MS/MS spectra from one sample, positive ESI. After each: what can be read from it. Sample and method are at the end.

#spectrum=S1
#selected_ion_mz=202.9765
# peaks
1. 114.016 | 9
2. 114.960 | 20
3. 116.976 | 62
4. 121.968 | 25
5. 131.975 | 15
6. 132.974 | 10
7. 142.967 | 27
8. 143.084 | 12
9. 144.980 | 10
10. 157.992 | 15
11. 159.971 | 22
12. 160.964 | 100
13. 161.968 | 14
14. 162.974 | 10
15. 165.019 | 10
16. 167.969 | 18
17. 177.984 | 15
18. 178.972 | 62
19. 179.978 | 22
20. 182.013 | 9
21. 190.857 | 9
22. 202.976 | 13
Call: Likely inorganic or metal-containing ion. RT 13.8 min.

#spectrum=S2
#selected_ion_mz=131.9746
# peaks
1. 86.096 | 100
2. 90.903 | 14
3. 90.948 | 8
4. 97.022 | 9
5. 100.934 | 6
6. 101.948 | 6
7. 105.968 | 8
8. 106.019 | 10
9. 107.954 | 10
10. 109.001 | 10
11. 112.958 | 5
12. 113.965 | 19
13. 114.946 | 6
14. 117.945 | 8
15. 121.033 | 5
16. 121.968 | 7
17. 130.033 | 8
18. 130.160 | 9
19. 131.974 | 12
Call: Reads as iron adduct ion (FeC2H6NO2+). This scan alone may not settle the call. RT 13.8 min.

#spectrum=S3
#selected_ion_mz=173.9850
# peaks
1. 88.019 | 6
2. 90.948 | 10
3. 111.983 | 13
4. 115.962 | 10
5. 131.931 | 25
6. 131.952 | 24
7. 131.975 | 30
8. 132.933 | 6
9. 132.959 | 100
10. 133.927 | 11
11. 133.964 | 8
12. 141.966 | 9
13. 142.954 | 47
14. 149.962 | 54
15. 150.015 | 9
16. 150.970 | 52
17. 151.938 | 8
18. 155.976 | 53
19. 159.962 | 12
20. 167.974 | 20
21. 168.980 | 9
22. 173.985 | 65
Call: Likely inorganic or metal-containing ion. RT 13.9 min.

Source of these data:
Species: Mus musculus
Acquired on: Bruker impact HD (Q-TOF)
Study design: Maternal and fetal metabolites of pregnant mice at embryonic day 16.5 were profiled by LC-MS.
Run details: time: embryonic day 16.5
Dataset: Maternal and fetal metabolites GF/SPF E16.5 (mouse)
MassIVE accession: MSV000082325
